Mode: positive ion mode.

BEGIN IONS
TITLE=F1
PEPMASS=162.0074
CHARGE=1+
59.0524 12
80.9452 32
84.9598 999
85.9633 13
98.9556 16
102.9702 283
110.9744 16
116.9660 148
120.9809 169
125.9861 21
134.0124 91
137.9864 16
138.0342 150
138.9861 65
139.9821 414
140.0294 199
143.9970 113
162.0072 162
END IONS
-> Likely inorganic or metal-containing ion. Estimated probability 0.80. Retention time: 116 s.

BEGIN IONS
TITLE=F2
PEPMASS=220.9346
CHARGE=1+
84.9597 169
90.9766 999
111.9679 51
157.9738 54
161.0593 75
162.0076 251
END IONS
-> Likely inorganic or metal-containing ion. Estimated probability 0.65. Retention time: 115 s.

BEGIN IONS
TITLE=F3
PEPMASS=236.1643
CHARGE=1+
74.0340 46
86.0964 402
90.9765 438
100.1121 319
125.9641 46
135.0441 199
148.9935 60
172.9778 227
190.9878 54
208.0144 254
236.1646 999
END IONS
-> Ion formula probably C14H22NO2+. Retention time: 116 s.

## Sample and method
MS platform: Q Exactive
Run type: blank
Method: C18 Polar column, Q Exactive, LC-MS/MS
Data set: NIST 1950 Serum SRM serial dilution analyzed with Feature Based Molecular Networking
